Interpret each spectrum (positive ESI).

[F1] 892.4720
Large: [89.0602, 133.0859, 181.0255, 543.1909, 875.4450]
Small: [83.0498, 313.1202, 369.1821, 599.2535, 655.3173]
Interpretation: By mass alone: 133.0859 C6H13O3+, 89.0602 C4H9O2+, 83.0498 C5H7O+. Formula: undetermined. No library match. RT 243 s.

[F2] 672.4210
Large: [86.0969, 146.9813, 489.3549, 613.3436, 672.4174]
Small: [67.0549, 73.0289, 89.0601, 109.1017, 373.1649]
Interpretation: By mass alone: 109.1017 C8H13+, 89.0601 C4H9O2+, 86.0969 C5H12N+, 73.0289 C3H5O2+, 67.0549 C5H7+. Formula: undetermined. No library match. RT 272 s.

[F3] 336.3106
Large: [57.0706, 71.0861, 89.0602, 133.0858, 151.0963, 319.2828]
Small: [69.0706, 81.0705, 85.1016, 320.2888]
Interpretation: [M+NH4]+ of C18H38O4; a weak lead is Triethylene Glycol Monododecyl Ether, CCCCCCCCCCCCOCCOCCOCCO or something close to it. Likely class: Organooxygen compounds. RT 262 s.
Possible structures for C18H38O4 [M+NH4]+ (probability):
  0.69 Triethylene Glycol Monododecyl Ether, CCCCCCCCCCCCOCCOCCOCCO
  0.06 2-[2-[2-(10-methylundecoxy)ethoxy]ethoxy]ethanol, CC(C)CCCCCCCCCOCCOCCOCCO
  0.05 2-[2-[2-(3-methylundecoxy)ethoxy]ethoxy]ethanol, CCCCCCCCC(C)CCOCCOCCOCCO
  0.04 2-[2-[2-(9-methylundecoxy)ethoxy]ethoxy]ethanol, CCC(C)CCCCCCCCOCCOCCOCCO
  0.03 2-[2-[2-(5-methylundecoxy)ethoxy]ethoxy]ethanol, CCCCCCC(C)CCCCOCCOCCOCCO
  0.13 none of these
Annotated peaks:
  57.0706 = C4H9+
  69.0706 = C5H9+
  71.0861 = C5H11+
  81.0705 = C6H9+
  85.1016 = C6H13+
  151.0963 = C6H15O4+

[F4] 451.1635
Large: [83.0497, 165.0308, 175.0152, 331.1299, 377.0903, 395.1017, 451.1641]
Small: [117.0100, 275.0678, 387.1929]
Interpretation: Ion formula probably C19H33O8P2+. RT 233 s.
Annotated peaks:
  83.0497 = C5H7O+
  165.0308 = C5H10O4P+
  175.0152 = C6H8O4P+
  451.1641 = C19H33O8P2+ precursor

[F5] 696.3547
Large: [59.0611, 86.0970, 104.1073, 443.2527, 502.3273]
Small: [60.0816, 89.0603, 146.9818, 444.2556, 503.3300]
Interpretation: By mass alone: 104.1073 C5H14NO+, 86.0970 C5H12N+. Formula: undetermined. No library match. RT 261 s.

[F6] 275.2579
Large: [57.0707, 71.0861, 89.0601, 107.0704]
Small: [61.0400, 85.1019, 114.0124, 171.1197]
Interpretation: [M+H]+ of C16H34O3; a weak lead is 2-(2-dodecoxyethoxy)ethanol, CCCCCCCCCCCCOCCOCCO or something close to it. Likely class: Organooxygen compounds. RT 267 s.
Possible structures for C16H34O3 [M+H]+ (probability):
  0.63 2-(2-dodecoxyethoxy)ethanol, CCCCCCCCCCCCOCCOCCO
  0.37 none of these
Annotated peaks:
  57.0707 = C4H9+
  71.0861 = C5H11+
  85.1019 = C6H13+
  107.0704 = C4H11O3+

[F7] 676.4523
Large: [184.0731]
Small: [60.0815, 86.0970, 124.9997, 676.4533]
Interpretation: Ion formula probably C35H67NO9P+. RT 287 s.
Annotated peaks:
  60.0815 = C3H10N+
  86.0970 = C5H12N+
  124.9997 = C2H6O4P+
  184.0731 = C5H15NO4P+
  676.4533 = C35H67NO9P+ precursor

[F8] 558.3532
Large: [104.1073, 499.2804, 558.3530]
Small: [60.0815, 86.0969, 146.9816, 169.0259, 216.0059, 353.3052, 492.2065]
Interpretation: Tentatively the lipid LPC 19:1 (C27H54NO7P, [M+Na]+). RT 276 s.
Annotated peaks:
  60.0815 = C3H10N+
  86.0969 = C5H12N+
  104.1073 = C5H14NO+
  146.9816 = C2H5NaO4P+
  499.2804 = C24H45NaO7P+ (C3H9N lost)
  558.3530 = C27H54NNaO7P+ precursor

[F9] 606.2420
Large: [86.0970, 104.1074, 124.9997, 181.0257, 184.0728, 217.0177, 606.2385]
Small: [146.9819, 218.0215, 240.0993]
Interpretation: By mass alone: 104.1074 C5H14NO+, 86.0970 C5H12N+. Formula: undetermined. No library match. RT 285 s.

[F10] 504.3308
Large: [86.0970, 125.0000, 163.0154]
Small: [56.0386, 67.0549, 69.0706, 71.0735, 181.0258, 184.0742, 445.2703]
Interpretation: By mass alone: 86.0970 C5H12N+, 67.0549 C5H7+. Formula: undetermined. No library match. RT 247 s.

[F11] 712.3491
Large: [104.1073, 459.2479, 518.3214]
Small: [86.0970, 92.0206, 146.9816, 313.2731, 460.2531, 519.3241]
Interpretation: By mass alone: 104.1073 C5H14NO+, 86.0970 C5H12N+. Formula: undetermined. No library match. RT 240 s.

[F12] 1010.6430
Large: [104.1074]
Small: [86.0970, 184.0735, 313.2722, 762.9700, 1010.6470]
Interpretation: By mass alone: 104.1074 C5H14NO+, 86.0970 C5H12N+. Formula: undetermined. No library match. RT 239 s.

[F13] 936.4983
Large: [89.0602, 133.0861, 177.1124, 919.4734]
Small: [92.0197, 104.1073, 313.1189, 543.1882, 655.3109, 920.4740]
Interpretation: Neutral losses: NH3 to 919.4734. By mass alone: 133.0861 C6H13O3+, 104.1073 C5H14NO+, 89.0602 C4H9O2+. Formula: undetermined. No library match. RT 240 s.

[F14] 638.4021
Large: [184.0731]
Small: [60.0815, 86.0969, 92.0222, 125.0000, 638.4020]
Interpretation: Tentatively the lipid PC 23:1;O2 (C31H60NO10P, [M+H]+). RT 290 s.
Annotated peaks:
  86.0969 = C5H12N+
  125.0000 = C2H6O4P+
  184.0731 = C5H15NO4P+
  638.4020 = C31H61NO10P+ precursor

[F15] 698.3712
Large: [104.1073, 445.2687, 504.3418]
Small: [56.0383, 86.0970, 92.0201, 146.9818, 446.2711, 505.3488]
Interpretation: By mass alone: 104.1073 C5H14NO+, 86.0970 C5H12N+. Formula: undetermined. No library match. RT 266 s.

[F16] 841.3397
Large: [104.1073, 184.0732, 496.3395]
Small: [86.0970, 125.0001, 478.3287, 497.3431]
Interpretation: By mass alone: 104.1073 C5H14NO+, 86.0970 C5H12N+. Formula: undetermined. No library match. RT 233 s.

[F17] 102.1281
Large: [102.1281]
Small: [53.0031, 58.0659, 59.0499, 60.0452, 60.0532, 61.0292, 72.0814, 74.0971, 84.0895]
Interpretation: Ion formula probably C6H16N+. RT 265 s.

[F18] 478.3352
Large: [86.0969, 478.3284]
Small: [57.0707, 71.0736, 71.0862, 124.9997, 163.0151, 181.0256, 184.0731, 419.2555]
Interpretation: By mass alone: 86.0969 C5H12N+, 71.0862 C5H11+. Formula: undetermined. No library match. RT 234 s.

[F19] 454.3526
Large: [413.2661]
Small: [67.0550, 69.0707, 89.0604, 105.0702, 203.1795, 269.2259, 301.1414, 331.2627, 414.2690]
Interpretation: Ion formula probably C26H48NO5+. Some main peaks are unassigned, so the spectrum may be mixed. RT 287 s.

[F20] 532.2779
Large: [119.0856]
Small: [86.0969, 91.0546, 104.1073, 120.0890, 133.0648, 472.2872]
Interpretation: By mass alone: 133.0648 C9H9O+, 119.0856 C9H11+, 104.1073 C5H14NO+, 86.0969 C5H12N+. Formula: undetermined. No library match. RT 277 s.

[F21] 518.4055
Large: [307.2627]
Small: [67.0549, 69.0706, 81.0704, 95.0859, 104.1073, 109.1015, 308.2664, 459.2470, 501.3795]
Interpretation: Ion formula C28H56NO7+; adduct and structure open. Some main peaks are unassigned, so the spectrum may be mixed. RT 288 s.

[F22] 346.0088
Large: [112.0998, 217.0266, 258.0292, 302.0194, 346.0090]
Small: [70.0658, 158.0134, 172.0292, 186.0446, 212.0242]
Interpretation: Neutral losses: CO2 to 302.0194. Formula: undetermined. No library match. RT 241 s.

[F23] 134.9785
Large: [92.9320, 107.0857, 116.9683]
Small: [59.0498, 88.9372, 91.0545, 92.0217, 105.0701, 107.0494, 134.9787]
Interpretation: Reads as inorganic or metal-containing ion. RT 277 s.

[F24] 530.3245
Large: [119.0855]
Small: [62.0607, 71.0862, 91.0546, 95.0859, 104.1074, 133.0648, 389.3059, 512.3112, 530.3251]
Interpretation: Tentatively the lipid LPE 22:4 (C27H48NO7P, [M+H]+). RT 249 s.
Annotated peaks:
  62.0607 = C2H8NO+
  119.0855 = C9H11+
  133.0648 = C9H9O+
  389.3059 = C25H41O3+
  530.3251 = C27H49NO7P+ precursor

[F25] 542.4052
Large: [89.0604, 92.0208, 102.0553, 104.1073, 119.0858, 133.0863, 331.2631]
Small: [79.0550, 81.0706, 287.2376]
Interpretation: Ion formula C30H56NO7+; adduct and structure open. Likely class: Fatty Acyls. RT 276 s.
Annotated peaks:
  79.0550 = C6H7+
  81.0706 = C6H9+
  119.0858 = C9H11+
  287.2376 = C20H31O+

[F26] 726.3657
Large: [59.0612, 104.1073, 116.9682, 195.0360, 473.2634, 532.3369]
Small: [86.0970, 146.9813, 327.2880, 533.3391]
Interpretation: By mass alone: 104.1073 C5H14NO+, 86.0970 C5H12N+. Formula: undetermined. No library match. RT 268 s.

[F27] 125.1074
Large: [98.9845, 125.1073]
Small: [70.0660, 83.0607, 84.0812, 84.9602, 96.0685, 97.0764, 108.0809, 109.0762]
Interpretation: Ion formula probably C7H13N2+. RT 231 s.

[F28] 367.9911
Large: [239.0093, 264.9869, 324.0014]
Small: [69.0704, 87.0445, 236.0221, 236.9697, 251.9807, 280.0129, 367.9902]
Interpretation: Reads as iron adduct ion (FeC9H14NO11+). RT 261 s.

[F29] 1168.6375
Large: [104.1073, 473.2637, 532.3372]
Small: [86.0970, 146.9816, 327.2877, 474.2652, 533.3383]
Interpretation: By mass alone: 104.1073 C5H14NO+, 86.0970 C5H12N+. Formula: undetermined. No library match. RT 256 s.

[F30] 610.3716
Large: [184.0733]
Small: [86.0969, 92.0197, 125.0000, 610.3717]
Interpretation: Tentatively the lipid PC 21:1;O2 (C29H56NO10P, [M+H]+). RT 228 s.
Annotated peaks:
  86.0969 = C5H12N+
  125.0000 = C2H6O4P+
  184.0733 = C5H15NO4P+
  610.3717 = C29H57NO10P+ precursor

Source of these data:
Mass spectrometer: Q-Exactive MS
Study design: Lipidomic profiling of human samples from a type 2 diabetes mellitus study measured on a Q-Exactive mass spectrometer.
Sample: run type: pooled QC
Dataset: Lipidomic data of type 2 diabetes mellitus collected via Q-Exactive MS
Tags: metabolomics
Repository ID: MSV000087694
